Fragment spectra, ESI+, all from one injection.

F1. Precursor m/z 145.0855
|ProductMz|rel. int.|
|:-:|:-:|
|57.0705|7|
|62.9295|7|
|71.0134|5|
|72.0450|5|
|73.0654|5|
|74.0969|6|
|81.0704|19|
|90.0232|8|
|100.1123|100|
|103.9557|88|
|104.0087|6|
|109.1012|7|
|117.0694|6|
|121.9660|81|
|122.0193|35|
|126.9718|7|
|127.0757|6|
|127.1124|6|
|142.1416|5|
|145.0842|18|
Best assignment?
C7H13O3+; most likely C7H12O3 as [M+H]+. No structure assigned. Some main peaks are unassigned, so the spectrum may be mixed. It comes off at 8.6 min.

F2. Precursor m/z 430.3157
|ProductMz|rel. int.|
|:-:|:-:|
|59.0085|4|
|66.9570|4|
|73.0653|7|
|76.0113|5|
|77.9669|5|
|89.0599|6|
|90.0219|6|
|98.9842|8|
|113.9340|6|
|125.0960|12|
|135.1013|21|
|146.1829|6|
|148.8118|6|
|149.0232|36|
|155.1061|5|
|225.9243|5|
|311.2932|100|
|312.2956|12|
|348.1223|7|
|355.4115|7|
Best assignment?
Low-mass fragments fit 135.1013 C6H15O3+, 89.0599 C4H9O2+, 73.0653 C4H9O+. It comes off at 8.6 min.

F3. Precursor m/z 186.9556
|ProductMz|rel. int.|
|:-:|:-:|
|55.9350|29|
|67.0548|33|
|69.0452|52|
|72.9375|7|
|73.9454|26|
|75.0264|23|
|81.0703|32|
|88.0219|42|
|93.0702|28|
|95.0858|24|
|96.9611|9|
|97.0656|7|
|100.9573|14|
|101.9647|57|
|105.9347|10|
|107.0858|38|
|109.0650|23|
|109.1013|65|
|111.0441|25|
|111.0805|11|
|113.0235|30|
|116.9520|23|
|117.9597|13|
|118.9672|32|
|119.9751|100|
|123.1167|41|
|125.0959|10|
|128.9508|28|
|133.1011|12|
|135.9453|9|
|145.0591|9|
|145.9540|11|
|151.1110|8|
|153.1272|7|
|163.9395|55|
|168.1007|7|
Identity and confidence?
Reads as inorganic or metal-containing ion. Confidence 0.80. It comes off at 8.6 min.

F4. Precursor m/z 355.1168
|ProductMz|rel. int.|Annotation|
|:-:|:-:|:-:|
|64.9038|4||
|113.9350|5||
|148.8124|5||
|161.0960|19|C11H13O+|
|176.1190|5||
|177.0898|8|C11H13O2+|
|178.1285|5||
|191.0179|6||
|205.0491|100|C11H9O4+|
|206.0527|7||
|249.1843|22||
|338.2330|5||
Annotation?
C20H19O6+; most likely C20H18O6 as [M+H]+. No structure assigned. Confidence 0.86. It comes off at 8.7 min.

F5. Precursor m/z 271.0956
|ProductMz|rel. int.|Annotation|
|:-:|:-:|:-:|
|91.0546|14|C7H7+|
|95.0494|5|C6H7O+|
|95.0855|3||
|107.0493|3||
|114.0914|5||
|119.0492|15|C8H7O+|
|121.0649|3||
|137.0594|6|C8H9O2+|
|148.8088|3||
|149.0592|3||
|153.0693|10|C12H9+|
|155.0852|11|C12H11+|
|158.1546|6||
|165.0695|46|C13H9+|
|181.0643|7|C13H9O+ loss of C3H6O3|
|182.0724|4||
|183.0802|80|C13H11O+ loss of C3H4O3|
|193.0644|33|C14H9O+ loss of C2H6O3|
|195.1380|18||
|206.9411|13||
|207.0437|12||
|210.0666|4||
|211.0746|100|C14H11O2+ loss of C2H4O2|
|211.0950|4||
|212.0811|16||
|213.0903|4||
|221.0589|31|C15H9O2+ loss of CH6O2|
|225.0904|13|C15H13O2+ loss of CH2O2|
|228.0779|14|C14H12O3+•|
|230.2116|11||
|239.0681|20||
|241.0852|3||
|242.0935|14|C15H14O3+•|
|243.1011|7|C15H15O3+ loss of CO|
|255.1588|5||
|271.0954|78|precursor|
Identity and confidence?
[M+H]+ of C16H14O4; a weak lead is COc1cc(C=Cc2ccc(O)c(C=O)c2)ccc1O or something close to it. Confidence 0.50. It comes off at 8.7 min.
Possible structures for C16H14O4 [M+H]+ (probability): COc1cc(C=Cc2ccc(O)c(C=O)c2)ccc1O: 0.12; COc1cc(C=Cc2ccc(O)cc2)cc(C=O)c1O (in silico): 0.05; not listed: 0.83

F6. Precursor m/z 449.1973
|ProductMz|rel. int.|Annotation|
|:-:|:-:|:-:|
|72.0850|2||
|72.9163|3||
|106.0653|100|C7H8N+|
|107.0689|3||
|127.0941|2||
|132.0440|16|C8H6NO+|
|148.8184|2||
|219.0269|2||
|220.1047|3||
|225.1007|18|C14H13N2O+|
|245.1375|3||
|265.9715|3||
|356.1388|11|C22H18N3O2+ loss of C6H7N|
What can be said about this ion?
Tentative composition C28H25N4O2+. Confidence 0.80. It comes off at 8.8 min.
Possible structures for C28H24N4O2 [M+H]+ (probability): Nc1ccc(Cc2ccc(NC(=O)Nc3ccc(Cc4ccc(N=C=O)cc4)cc3)cc2)cc1: 0.12; O=C1Nc2ccc(cc2)Cc2ccc(cc2)NC(=O)Nc2ccc(cc2)Cc2ccc(cc2)N1 (in silico): 0.04; not listed: 0.84

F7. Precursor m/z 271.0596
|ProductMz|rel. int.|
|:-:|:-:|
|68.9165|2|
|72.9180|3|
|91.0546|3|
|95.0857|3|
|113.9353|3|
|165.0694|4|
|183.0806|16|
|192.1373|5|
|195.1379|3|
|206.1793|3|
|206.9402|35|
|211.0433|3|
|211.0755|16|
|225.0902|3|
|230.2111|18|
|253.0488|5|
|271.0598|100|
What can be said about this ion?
Tentative composition C15H11O5+. It comes off at 8.9 min.

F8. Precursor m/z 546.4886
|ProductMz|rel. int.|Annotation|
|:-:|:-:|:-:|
|60.0449|7|C2H6NO+|
|72.9172|7||
|95.0854|9|C7H11+|
|113.9351|7||
|148.8148|8||
|163.1480|7|C12H19+|
|195.1966|8||
|232.0056|7||
|248.1774|7|C16H24O2+•|
|306.2915|8||
|450.2695|9||
|528.4762|27|C35H62NO2+ loss of H2O|
|546.4848|100|precursor|
Which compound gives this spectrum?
Tentative composition C35H64NO3+. A better scan would help confirm this. Confidence 0.81. It comes off at 9.0 min.
Possible structures for C35H63NO3 [M+H]+ (probability): CCCCCCCCCCCCCCCC(=O)NC(CO)(CO)CCc1ccc(CCCCCCCC)cc1: 0.05; not listed: 0.95

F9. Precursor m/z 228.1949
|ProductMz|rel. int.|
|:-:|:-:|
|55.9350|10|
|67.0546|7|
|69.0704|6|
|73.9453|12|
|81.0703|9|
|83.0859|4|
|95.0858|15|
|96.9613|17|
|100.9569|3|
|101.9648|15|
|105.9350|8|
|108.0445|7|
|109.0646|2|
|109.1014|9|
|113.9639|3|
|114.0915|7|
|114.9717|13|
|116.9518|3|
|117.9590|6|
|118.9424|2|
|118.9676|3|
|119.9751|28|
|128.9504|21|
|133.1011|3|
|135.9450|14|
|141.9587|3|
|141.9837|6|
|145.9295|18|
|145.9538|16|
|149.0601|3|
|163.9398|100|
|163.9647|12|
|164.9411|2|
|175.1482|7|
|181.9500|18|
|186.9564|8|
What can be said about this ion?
Reads as inorganic or metal-containing ion. Confidence 0.80. It comes off at 9.1 min.

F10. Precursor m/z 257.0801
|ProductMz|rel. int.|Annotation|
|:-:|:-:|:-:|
|57.0704|1||
|80.9535|1||
|81.0703|2||
|89.0598|2||
|95.0856|3||
|103.0543|2||
|105.0335|6|C7H5O+ benzoyl|
|112.9076|1||
|131.0489|34|C9H7O+|
|153.0177|39|C7H5O4+|
|162.1302|1||
|163.0749|10||
|164.0783|3||
|215.0705|2|C13H11O3+ loss of C2H2O|
|239.1096|14||
|240.1124|3||
|257.0800|100|precursor|
Which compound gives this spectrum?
Likely Pinocembrin, O=C1CC(c2ccccc2)Oc2cc(O)cc(O)c21 (C15H12O4, [M+H]+). Likely class: Flavonoids. Confidence 0.78. It comes off at 9.1 min.
Possible structures for C15H12O4 [M+H]+ (probability): Pinocembrin, O=C1CC(c2ccccc2)Oc2cc(O)cc(O)c21: 0.78; Pinocembrin chalcone, O=C(C=Cc1ccccc1)c1c(O)cc(O)cc1O: 0.06; not listed: 0.16

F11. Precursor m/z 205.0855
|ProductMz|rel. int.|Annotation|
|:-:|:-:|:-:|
|57.0705|10|C4H9+|
|87.0444|17|C4H7O2+|
|149.0229|100|C8H5O3+ loss of C4H8|
|150.0264|6||
|163.9401|6||
Identity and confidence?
[M+H-H2O]+ of C12H14O4; best candidate, uncertain: Monobutyl phthalate, CCCCOC(=O)c1ccccc1C(=O)O. Confidence 0.66. It comes off at 9.1 min.
Possible structures for C12H14O4 [M+H-H2O]+ (probability): Monobutyl phthalate, CCCCOC(=O)c1ccccc1C(=O)O: 0.66; not listed: 0.34

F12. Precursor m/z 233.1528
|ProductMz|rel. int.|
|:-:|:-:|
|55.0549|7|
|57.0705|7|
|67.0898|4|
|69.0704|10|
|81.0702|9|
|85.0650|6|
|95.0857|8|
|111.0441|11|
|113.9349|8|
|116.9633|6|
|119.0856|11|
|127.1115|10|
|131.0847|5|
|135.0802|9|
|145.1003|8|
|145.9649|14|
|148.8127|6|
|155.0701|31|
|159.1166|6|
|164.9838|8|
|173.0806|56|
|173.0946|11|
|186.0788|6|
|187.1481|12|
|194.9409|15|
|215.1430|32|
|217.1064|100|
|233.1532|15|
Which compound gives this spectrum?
The ion is C15H21O2+. Some main peaks are unassigned, so the spectrum may be mixed. It comes off at 9.2 min.

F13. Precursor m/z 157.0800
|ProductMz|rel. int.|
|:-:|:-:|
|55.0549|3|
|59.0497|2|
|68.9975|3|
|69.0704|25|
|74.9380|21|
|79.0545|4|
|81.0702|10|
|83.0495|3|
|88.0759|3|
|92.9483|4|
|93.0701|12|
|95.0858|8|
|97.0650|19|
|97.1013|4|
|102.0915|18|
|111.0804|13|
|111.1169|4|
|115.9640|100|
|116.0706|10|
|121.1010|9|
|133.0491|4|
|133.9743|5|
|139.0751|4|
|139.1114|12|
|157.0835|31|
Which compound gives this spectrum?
Low-mass fragments fit 95.0858 C7H11+, 93.0701 C7H9+, 81.0702 C6H9+, 69.0704 C5H9+. It comes off at 9.2 min.

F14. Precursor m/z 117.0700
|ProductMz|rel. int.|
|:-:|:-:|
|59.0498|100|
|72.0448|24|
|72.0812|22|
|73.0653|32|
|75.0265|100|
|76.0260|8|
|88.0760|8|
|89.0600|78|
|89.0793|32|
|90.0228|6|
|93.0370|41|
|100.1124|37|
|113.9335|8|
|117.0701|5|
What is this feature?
Tentative composition C9H9+. Possibly formed in the source. Some main peaks are unassigned, so the spectrum may be mixed. It comes off at 9.4 min.

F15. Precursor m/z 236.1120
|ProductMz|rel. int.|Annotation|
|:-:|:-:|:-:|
|57.0705|9|C4H9+|
|59.0498|8|C3H7O+|
|73.0354|6||
|83.0860|6|C6H11+|
|89.0600|35|C4H9O2+|
|101.0601|23|C5H9O2+|
|113.9321|6||
|121.1020|7||
|150.9897|14||
|159.0649|100|C7H11O4+ loss of C2H7NO2|
Which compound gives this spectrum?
Likely triacetin, CC(=O)OCC(COC(C)=O)OC(C)=O (C9H14O6, [M+NH4]+). Confidence 0.71. It comes off at 9.4 min.
Possible structures for C9H14O6 [M+NH4]+ (probability): triacetin, CC(=O)OCC(COC(C)=O)OC(C)=O: 0.71; 1,1-diacetyloxypropan-2-yl acetate, CC(=O)OC(C)C(OC(C)=O)OC(C)=O: 0.06; not listed: 0.23

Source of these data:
Listed for the study as a whole: Bacteria, Fungi
Instrument: Q Exactive Plus
Study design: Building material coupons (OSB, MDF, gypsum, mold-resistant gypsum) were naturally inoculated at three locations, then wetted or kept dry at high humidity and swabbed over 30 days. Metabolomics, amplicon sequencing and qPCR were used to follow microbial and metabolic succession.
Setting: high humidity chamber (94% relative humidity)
Material: building material coupon swab
Data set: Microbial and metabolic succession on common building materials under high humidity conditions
Tags: metabolomics, built environment
